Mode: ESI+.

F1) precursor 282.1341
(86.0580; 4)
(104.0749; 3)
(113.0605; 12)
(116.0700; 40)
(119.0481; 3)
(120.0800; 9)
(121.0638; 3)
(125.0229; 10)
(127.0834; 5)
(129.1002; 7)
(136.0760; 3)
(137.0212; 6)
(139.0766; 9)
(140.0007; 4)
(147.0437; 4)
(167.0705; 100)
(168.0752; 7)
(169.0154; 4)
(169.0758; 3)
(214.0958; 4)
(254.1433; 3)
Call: Ion C14H20NO5+, likely [M+H]+ of C14H19NO5; structure open. (p = 0.89). Retention 126 s.

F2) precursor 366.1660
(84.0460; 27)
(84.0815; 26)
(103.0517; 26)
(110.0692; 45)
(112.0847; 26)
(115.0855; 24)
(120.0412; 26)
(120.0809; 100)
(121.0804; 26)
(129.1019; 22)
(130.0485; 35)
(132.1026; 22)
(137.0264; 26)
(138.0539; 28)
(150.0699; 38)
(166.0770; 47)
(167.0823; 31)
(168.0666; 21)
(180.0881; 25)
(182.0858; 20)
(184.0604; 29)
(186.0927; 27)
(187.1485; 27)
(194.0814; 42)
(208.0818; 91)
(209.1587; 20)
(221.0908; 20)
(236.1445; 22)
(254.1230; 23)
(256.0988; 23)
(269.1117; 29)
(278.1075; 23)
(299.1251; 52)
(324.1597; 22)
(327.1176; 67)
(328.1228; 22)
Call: Low-mass fragments fit 120.0809 C8H10N+, 115.0855 C5H11N2O+, 84.0815 C5H10N+. Commonly read as 120.0809 (phenylalanine immonium), 84.0815 (lysine or pipecolate immonium), though other structures fit. Retention 134 s.

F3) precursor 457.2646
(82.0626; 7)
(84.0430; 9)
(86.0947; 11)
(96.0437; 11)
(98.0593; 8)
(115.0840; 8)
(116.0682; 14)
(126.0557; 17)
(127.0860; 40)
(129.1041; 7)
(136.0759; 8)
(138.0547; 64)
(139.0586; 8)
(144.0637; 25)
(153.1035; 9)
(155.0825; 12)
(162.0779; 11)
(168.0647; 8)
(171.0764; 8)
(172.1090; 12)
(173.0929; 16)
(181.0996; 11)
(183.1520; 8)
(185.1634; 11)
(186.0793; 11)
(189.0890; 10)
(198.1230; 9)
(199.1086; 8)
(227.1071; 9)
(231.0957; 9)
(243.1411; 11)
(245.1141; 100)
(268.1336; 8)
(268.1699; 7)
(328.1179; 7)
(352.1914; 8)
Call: Ion formula probably C21H37N4O7+. This scan alone may not settle the call. (p = 0.62). Retention 135 s.

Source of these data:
The study covers: Staphylococcus aureus, Staphylococcus haemolyticus, Acinetobacter pittii, Pantoea conspicua
Mass spectrometer: maXis
Material: bacterial isolate extract
Extract: 50% methanol
Method: C18 reversed phase, positive mode, maXis Impact
Dataset: Metabolome vs Metagenome Project
